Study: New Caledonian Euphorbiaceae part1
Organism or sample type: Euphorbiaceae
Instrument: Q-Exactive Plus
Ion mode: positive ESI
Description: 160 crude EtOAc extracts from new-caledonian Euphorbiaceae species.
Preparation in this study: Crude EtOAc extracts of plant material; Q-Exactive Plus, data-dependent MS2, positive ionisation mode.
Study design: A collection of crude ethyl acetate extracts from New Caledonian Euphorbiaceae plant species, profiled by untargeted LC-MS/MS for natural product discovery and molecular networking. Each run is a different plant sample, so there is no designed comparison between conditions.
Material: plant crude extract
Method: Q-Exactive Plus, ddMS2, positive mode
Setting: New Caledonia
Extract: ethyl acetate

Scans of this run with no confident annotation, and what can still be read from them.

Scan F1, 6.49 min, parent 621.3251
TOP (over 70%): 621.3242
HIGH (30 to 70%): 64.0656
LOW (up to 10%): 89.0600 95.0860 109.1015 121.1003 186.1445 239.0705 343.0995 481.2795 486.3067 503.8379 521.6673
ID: Fragments with one fitting formula: 109.1015 C8H13+, 95.0860 C7H11+, 89.0600 C4H9O2+.

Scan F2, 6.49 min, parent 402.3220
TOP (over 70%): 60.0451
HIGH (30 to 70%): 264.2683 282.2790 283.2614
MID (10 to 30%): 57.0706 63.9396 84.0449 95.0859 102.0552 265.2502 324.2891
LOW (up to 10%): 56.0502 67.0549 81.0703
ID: Fragments with one fitting formula: 102.0552 C4H8NO2+, 95.0859 C7H11+, 84.0449 C4H6NO+, 81.0703 C6H9+, 67.0549 C5H7+, 60.0451 C2H6NO+, 57.0706 C4H9+. Possible markers: 84.0449 (glutamate or glutamine fragment).

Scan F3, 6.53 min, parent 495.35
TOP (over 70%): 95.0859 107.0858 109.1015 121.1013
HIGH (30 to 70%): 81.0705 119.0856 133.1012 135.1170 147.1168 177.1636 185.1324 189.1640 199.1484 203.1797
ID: Fragments with one fitting formula: 147.1168 C11H15+, 133.1012 C10H13+, 119.0856 C9H11+, 109.1015 C8H13+, 107.0858 C8H11+, 95.0859 C7H11+, 81.0705 C6H9+.

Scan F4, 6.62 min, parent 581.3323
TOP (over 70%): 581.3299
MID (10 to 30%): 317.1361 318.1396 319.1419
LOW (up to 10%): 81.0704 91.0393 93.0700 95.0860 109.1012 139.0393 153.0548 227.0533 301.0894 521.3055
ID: Fragments with one fitting formula: 153.0548 C8H9O3+, 139.0393 C7H7O3+.

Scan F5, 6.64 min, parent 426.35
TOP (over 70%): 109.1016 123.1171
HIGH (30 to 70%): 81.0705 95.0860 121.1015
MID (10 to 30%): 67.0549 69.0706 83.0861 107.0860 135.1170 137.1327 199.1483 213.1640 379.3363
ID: Fragments with one fitting formula: 137.1327 C10H17+, 123.1171 C9H15+, 109.1016 C8H13+, 107.0860 C8H11+, 95.0860 C7H11+, 83.0861 C6H11+, 81.0705 C6H9+, 69.0706 C5H9+, 67.0549 C5H7+.

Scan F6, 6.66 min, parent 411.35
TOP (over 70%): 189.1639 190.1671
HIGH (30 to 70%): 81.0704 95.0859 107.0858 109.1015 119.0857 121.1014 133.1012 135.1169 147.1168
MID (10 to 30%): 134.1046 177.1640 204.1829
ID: Fragments with one fitting formula: 147.1168 C11H15+, 133.1012 C10H13+, 119.0857 C9H11+, 109.1015 C8H13+, 107.0858 C8H11+, 95.0859 C7H11+, 81.0704 C6H9+.

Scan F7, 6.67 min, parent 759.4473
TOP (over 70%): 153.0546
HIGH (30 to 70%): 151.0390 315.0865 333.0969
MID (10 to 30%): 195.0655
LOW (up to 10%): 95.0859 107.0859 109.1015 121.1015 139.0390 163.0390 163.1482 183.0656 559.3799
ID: Fragments with one fitting formula: 163.1482 C12H19+, 153.0546 C8H9O3+, 139.0390 C7H7O3+, 109.1015 C8H13+, 107.0859 C8H11+, 95.0859 C7H11+.

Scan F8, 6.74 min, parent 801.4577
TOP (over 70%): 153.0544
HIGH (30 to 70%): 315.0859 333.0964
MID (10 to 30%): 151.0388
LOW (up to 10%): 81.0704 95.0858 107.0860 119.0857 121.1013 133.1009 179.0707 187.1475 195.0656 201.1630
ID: Fragments with one fitting formula: 133.1009 C10H13+, 119.0857 C9H11+, 107.0860 C8H11+, 95.0858 C7H11+, 81.0704 C6H9+.

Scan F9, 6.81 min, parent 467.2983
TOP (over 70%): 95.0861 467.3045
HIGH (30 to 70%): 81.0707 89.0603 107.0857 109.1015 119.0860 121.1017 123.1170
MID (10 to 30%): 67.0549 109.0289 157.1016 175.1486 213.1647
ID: Fragments with one fitting formula: 157.1016 C12H13+, 123.1170 C9H15+, 119.0860 C9H11+, 109.1015 C8H13+, 109.0289 C6H5O2+, 107.0857 C8H11+, 95.0861 C7H11+, 89.0603 C4H9O2+, 67.0549 C5H7+. Possible markers: 89.0603 (polyethylene glycol unit).

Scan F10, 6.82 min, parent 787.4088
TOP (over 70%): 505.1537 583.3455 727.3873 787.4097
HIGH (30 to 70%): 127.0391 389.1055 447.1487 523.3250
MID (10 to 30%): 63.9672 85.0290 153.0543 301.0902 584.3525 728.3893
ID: Fragments with one fitting formula: 127.0391 C6H7O3+, 85.0290 C4H5O2+.

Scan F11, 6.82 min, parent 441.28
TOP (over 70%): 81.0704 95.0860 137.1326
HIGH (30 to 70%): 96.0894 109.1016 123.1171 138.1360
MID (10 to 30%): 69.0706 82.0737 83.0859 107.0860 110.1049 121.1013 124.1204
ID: Fragments with one fitting formula: 137.1326 C10H17+, 123.1171 C9H15+, 109.1016 C8H13+, 107.0860 C8H11+, 95.0860 C7H11+, 83.0859 C6H11+, 81.0704 C6H9+, 69.0706 C5H9+.

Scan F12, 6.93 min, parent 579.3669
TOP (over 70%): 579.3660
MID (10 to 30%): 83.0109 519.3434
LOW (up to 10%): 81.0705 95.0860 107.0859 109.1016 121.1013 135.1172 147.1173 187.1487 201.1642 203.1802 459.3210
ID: Fragments with one fitting formula: 147.1173 C11H15+, 109.1016 C8H13+, 107.0859 C8H11+, 95.0860 C7H11+, 81.0705 C6H9+.

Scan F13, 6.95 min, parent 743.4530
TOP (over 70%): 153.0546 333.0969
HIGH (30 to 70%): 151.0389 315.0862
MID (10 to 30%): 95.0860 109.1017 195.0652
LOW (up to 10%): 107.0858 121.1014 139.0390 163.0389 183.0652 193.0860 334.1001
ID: Fragments with one fitting formula: 153.0546 C8H9O3+, 139.0390 C7H7O3+, 109.1017 C8H13+, 107.0858 C8H11+, 95.0860 C7H11+.

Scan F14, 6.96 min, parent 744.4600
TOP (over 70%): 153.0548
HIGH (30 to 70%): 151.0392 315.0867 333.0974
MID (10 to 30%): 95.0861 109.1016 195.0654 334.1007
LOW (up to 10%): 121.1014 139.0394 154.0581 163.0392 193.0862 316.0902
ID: Fragments with one fitting formula: 153.0548 C8H9O3+, 139.0394 C7H7O3+, 109.1016 C8H13+, 95.0861 C7H11+.

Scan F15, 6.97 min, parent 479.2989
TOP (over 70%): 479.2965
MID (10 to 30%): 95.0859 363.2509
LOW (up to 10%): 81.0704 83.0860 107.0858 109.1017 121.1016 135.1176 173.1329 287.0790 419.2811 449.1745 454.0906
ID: Fragments with one fitting formula: 173.1329 C13H17+, 109.1017 C8H13+, 107.0858 C8H11+, 95.0859 C7H11+, 83.0860 C6H11+, 81.0704 C6H9+.

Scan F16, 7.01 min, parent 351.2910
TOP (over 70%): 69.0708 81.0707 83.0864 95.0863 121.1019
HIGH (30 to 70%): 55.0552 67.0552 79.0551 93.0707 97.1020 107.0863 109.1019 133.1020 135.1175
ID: Fragments with one fitting formula: 133.1020 C10H13+, 109.1019 C8H13+, 107.0863 C8H11+.

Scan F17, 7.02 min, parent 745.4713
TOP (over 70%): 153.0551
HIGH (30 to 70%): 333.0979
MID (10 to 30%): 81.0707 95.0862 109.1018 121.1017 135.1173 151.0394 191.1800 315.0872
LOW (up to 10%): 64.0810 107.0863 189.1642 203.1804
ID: Fragments with one fitting formula: 153.0551 C8H9O3+, 109.1018 C8H13+, 107.0863 C8H11+, 95.0862 C7H11+.

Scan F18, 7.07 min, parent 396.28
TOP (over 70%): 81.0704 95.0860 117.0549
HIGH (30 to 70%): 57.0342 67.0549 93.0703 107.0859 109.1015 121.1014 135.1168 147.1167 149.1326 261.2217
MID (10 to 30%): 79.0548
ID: Fragments with one fitting formula: 149.1326 C11H17+, 147.1167 C11H15+, 117.0549 C5H9O3+, 109.1015 C8H13+, 107.0859 C8H11+, 95.0860 C7H11+, 93.0703 C7H9+, 81.0704 C6H9+, 79.0548 C6H7+, 67.0549 C5H7+, 57.0342 C3H5O+.

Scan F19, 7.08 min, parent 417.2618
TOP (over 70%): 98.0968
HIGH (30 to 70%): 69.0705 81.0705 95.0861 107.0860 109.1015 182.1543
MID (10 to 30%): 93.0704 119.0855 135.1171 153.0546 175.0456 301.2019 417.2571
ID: Fragments with one fitting formula: 153.0546 C8H9O3+, 119.0855 C9H11+, 109.1015 C8H13+, 107.0860 C8H11+, 98.0968 C6H12N+, 95.0861 C7H11+, 93.0704 C7H9+, 81.0705 C6H9+, 69.0705 C5H9+.

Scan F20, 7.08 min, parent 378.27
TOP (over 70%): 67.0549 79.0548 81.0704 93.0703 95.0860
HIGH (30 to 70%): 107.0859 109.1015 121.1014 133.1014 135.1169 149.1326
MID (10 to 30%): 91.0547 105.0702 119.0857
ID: Fragments with one fitting formula: 149.1326 C11H17+, 133.1014 C10H13+, 119.0857 C9H11+, 109.1015 C8H13+, 107.0859 C8H11+, 105.0702 C8H9+, 95.0860 C7H11+, 93.0703 C7H9+, 91.0547 C7H7+, 81.0704 C6H9+, 79.0548 C6H7+, 67.0549 C5H7+. Possible markers: 91.0547 (benzyl or tropylium).

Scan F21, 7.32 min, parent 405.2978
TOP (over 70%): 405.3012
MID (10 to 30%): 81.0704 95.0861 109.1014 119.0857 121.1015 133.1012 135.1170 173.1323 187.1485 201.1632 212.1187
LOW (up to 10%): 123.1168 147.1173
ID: Fragments with one fitting formula: 173.1323 C13H17+, 147.1173 C11H15+, 133.1012 C10H13+, 123.1168 C9H15+, 119.0857 C9H11+, 109.1014 C8H13+, 95.0861 C7H11+, 81.0704 C6H9+.

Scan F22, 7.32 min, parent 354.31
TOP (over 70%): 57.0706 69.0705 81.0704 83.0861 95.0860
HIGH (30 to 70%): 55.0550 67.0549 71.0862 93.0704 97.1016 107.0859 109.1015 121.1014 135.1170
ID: Fragments with one fitting formula: 109.1015 C8H13+, 107.0859 C8H11+, 97.1016 C7H13+, 95.0860 C7H11+, 93.0704 C7H9+, 83.0861 C6H11+, 81.0704 C6H9+, 71.0862 C5H11+, 69.0705 C5H9+, 67.0549 C5H7+.

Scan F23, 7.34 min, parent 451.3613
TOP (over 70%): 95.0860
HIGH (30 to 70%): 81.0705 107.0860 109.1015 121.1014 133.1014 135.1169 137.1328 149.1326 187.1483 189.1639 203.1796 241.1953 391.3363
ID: Fragments with one fitting formula: 149.1326 C11H17+, 137.1328 C10H17+, 133.1014 C10H13+, 109.1015 C8H13+, 107.0860 C8H11+, 95.0860 C7H11+, 81.0705 C6H9+.

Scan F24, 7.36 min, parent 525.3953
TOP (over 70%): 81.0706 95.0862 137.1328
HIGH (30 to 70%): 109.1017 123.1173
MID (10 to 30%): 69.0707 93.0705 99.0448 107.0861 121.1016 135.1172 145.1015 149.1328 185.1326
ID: Fragments with one fitting formula: 149.1328 C11H17+, 145.1015 C11H13+, 137.1328 C10H17+, 123.1173 C9H15+, 109.1017 C8H13+, 107.0861 C8H11+, 99.0448 C5H7O2+, 95.0862 C7H11+, 93.0705 C7H9+, 81.0706 C6H9+.

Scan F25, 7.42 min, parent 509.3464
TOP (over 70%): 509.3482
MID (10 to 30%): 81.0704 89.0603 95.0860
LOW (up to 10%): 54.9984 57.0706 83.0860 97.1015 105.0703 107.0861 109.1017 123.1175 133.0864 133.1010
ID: Fragments with one fitting formula: 133.1010 C10H13+, 133.0864 C6H13O3+, 123.1175 C9H15+, 109.1017 C8H13+, 107.0861 C8H11+, 105.0703 C8H9+, 97.1015 C7H13+, 95.0860 C7H11+, 89.0603 C4H9O2+, 83.0860 C6H11+, 81.0704 C6H9+, 57.0706 C4H9+. Possible markers: 133.0864 (polyethylene glycol unit), 89.0603 (polyethylene glycol unit).

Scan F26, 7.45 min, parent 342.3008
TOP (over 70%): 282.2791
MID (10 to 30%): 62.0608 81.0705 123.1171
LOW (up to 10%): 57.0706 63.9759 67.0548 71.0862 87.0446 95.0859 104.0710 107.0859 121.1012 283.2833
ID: Fragments with one fitting formula: 123.1171 C9H15+, 87.0446 C4H7O2+, 81.0705 C6H9+, 62.0608 C2H8NO+, 57.0706 C4H9+.

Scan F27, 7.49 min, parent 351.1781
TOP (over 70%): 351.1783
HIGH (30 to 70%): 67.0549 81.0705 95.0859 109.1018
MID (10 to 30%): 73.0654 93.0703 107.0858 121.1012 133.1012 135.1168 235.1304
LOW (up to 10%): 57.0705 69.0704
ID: Fragments with one fitting formula: 133.1012 C10H13+, 109.1018 C8H13+, 107.0858 C8H11+, 95.0859 C7H11+, 93.0703 C7H9+, 81.0705 C6H9+, 73.0654 C4H9O+, 69.0704 C5H9+, 67.0549 C5H7+, 57.0705 C4H9+.

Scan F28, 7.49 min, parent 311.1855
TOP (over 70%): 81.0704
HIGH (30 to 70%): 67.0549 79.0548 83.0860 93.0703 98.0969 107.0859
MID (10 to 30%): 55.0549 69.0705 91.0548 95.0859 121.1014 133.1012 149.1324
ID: Fragments with one fitting formula: 149.1324 C11H17+, 133.1012 C10H13+, 107.0859 C8H11+, 98.0969 C6H12N+, 95.0859 C7H11+, 93.0703 C7H9+, 91.0548 C7H7+, 83.0860 C6H11+, 81.0704 C6H9+, 79.0548 C6H7+, 69.0705 C5H9+, 67.0549 C5H7+, 55.0549 C4H7+. Possible markers: 91.0548 (benzyl or tropylium).

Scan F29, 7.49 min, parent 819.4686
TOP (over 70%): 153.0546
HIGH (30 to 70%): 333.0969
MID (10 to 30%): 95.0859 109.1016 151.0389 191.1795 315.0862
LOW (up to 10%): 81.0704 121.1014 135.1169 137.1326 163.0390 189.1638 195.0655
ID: Fragments with one fitting formula: 153.0546 C8H9O3+, 137.1326 C10H17+, 109.1016 C8H13+, 95.0859 C7H11+, 81.0704 C6H9+.
